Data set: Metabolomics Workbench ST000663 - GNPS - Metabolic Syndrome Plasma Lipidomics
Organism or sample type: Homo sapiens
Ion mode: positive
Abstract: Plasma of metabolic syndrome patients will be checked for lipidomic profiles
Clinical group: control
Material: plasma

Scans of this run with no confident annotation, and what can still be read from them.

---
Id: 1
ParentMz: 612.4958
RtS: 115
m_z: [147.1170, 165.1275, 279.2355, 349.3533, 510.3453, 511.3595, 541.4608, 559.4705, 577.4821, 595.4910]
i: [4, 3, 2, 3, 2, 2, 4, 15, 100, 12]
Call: Ion formula probably C36H68NO6+. The selected precursor is its M+2 isotope peak.

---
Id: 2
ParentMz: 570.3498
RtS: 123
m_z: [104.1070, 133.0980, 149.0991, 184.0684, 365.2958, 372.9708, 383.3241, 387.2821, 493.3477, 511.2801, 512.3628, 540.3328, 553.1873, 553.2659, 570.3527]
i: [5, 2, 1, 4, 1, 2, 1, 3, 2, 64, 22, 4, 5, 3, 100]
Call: Tentatively the lipid LPC 20:2 (C28H54NO7P, [M+Na]+). (p = 0.51).
Fragment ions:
m/z 570.3527 C28H54NNaO7P+ (precursor)
m/z 511.2801 C25H45NaO7P+ (C3H9N lost)
m/z 104.1070 C5H14NO+

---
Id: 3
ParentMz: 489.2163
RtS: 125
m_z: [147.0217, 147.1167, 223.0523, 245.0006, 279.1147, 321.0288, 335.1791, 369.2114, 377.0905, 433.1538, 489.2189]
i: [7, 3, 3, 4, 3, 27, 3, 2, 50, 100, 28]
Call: Ion formula probably C23H39O7P2+. Another ion of the same compound would help confirm this. (p = 0.64).
Fragment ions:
m/z 489.2189 C23H39O7P2+ (precursor)
m/z 433.1538 C19H31O7P2+ (C4H8 lost)
m/z 377.0905 C15H23O7P2+ (C8H16 lost)
m/z 321.0288 C11H15O7P2+ (C12H24 lost)
m/z 147.0217 C5H8O3P+

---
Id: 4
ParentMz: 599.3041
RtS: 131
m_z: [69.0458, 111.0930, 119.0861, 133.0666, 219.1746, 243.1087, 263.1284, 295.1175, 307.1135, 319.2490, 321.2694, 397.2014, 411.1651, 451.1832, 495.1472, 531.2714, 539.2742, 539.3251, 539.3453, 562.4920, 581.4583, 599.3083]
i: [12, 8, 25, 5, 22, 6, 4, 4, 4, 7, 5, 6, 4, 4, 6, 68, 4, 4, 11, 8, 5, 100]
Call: By mass alone: 119.0861 C9H11+, 111.0930 C6H11N2+, 69.0458 C3H5N2+.

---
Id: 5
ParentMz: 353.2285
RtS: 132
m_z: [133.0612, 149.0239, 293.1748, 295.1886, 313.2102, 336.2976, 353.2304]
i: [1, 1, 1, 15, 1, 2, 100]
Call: Ion formula probably C18H34NaO5+. (p = 0.66).
Ranked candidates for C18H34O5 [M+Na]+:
CCCCCC1OC(C(O)CC)CC1OCC1COC(C)(C)O1, p=11%
CCCCCC(O)C1CC(OCC2COC(C)(C)O2)C(CC)O1, p=7%
none of these, p=82%

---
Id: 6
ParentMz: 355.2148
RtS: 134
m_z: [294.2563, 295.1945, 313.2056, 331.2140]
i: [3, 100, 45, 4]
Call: Precursor loses C2H2O to 313.2056, C2H4O2 to 295.1945. Formula candidates: C17H31N4O2S+ (79% of fragment height).

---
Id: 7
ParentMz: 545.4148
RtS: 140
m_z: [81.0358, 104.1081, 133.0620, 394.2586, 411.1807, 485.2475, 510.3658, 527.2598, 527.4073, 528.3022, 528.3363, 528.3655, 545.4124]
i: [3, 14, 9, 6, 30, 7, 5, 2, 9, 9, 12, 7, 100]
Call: Precursor loses H2O to 527.4073. By mass alone: 104.1081 C5H14NO+.

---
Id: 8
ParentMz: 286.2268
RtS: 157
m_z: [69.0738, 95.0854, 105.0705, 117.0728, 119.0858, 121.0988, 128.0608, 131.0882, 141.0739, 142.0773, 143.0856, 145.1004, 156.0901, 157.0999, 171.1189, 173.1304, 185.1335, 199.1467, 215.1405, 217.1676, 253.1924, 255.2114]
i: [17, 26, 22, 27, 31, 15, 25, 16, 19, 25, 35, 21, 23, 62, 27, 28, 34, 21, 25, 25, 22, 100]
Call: By mass alone: 143.0856 C11H11+, 119.0858 C9H11+, 105.0705 C8H9+, 95.0854 C7H11+.

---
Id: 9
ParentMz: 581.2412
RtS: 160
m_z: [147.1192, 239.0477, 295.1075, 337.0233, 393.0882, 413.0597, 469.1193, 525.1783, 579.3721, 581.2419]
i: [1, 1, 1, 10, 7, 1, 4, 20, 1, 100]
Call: Formula candidates: C25H41O15+ (85% of fragment height). Top candidate: [M+H]+ of C25H40O15. Assuming C25H41O15+: assigned ions: 525.1783 C21H33O15+, 469.1193 C17H25O15+, 413.0597 C13H17O15+, 393.0882 C11H21O15+, 337.0233 C7H13O15+.

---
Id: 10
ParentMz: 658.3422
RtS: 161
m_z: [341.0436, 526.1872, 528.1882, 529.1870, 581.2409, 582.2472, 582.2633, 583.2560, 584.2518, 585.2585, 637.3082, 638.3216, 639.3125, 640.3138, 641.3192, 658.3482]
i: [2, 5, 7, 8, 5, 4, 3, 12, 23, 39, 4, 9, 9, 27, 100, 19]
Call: Precursor loses NH3 to 641.3192. Formula candidates: C38H48N3O7+ (74% of fragment height); C36H47F3N3O5+ (73% of fragment height).

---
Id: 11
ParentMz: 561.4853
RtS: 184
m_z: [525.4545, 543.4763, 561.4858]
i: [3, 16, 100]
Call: Ion formula probably C36H65O4+. A better scan would help confirm this. (p = 0.84).
Fragment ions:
m/z 561.4858 C36H65O4+ (precursor)
m/z 543.4763 C36H63O3+ (H2O lost)

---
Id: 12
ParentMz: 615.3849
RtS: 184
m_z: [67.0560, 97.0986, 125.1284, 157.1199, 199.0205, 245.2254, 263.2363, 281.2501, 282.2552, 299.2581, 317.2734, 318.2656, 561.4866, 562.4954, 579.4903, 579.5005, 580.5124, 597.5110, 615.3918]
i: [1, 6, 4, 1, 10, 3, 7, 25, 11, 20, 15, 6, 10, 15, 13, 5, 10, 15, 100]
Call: Ion formula C34H56NaO8+; adduct and structure open. Another ion of the same compound would help confirm this.

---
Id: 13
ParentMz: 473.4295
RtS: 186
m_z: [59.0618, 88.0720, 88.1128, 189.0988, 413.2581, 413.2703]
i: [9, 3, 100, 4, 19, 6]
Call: By mass alone: 88.1128 C5H14N+. Formula candidates: C27H57N2O4+ (51% of fragment height).

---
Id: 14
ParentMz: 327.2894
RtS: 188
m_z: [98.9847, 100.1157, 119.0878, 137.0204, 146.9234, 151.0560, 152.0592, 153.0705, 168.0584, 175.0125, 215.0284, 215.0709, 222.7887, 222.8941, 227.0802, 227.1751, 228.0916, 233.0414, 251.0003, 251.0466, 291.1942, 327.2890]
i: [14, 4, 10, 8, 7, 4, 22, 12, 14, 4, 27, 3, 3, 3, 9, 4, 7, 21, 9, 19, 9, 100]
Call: Ion formula probably C20H39O3+. A better scan would help confirm this.

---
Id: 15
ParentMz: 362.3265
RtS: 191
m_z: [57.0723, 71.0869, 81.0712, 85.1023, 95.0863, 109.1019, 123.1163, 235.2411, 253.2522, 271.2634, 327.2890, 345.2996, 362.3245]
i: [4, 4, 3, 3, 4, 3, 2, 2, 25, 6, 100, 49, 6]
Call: Probably MG 17:0, C20H40O4, as [M+NH4]+. (p = 0.83).
Fragment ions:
m/z 362.3245 C20H44NO4+ (precursor)
m/z 345.2996 C20H41O4+ (NH3 lost)
m/z 327.2890 C20H39O3+ (H2O + NH3 lost)
m/z 271.2634 C17H35O2+ (C3H9NO2 lost)
m/z 253.2522 C17H33O+ (C3H11NO3 lost)
m/z 95.0863 C7H11+

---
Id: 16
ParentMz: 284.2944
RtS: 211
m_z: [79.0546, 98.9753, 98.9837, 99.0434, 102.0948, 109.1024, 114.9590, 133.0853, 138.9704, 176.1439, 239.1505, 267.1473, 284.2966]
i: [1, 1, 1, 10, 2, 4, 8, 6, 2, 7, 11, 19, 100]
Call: Ion formula probably C18H38NO+. A better scan would help confirm this.

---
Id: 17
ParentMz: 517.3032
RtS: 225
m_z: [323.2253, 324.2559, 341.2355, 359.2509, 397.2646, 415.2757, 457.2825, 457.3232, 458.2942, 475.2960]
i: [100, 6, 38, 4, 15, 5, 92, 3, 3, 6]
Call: Formula candidates: C32H41N2O4+ (95% of fragment height).

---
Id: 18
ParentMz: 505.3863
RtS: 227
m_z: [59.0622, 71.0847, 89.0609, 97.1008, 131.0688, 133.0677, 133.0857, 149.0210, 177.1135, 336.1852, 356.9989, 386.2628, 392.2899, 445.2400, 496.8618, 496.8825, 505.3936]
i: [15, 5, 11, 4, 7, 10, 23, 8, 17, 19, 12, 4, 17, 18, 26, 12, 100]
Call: By mass alone: 97.1008 C7H13+, 89.0609 C4H9O2+, 71.0847 C5H11+.

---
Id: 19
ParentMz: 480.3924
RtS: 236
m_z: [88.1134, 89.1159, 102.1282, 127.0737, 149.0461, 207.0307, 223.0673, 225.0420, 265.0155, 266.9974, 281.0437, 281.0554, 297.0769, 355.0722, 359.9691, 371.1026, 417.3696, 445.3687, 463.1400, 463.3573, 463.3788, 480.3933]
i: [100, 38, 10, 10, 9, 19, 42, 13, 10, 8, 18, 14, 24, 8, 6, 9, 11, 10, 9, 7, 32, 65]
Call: By mass alone: 102.1282 C6H16N+, 88.1134 C5H14N+.

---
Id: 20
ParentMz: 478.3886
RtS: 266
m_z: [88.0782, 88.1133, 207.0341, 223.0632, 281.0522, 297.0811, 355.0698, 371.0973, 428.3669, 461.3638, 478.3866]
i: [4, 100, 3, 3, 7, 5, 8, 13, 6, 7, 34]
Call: Ion formula probably C29H52NO4+. Another ion of the same compound would help confirm this. (p = 0.52).
Fragment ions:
m/z 478.3866 C29H52NO4+ (precursor)
m/z 461.3638 C29H49O4+ (NH3 lost)

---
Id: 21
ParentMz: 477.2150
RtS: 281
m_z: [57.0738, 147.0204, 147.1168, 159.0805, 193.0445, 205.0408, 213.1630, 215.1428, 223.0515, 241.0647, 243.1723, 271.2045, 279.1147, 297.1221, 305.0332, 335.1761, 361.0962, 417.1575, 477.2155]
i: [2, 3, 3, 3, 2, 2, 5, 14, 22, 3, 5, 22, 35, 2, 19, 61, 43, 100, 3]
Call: Formula candidates: C31H29N2O3+ (89% of fragment height).

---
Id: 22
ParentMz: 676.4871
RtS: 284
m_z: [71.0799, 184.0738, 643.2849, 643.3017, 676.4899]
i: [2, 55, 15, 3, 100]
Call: C36H71NO8P+; most likely C36H70NO8P as [M+H]+. No structure assigned. Likely class: Glycerophospholipids. (p = 0.91).
Fragment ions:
m/z 676.4899 C36H71NO8P+ (precursor)
m/z 184.0738 C5H15NO4P+
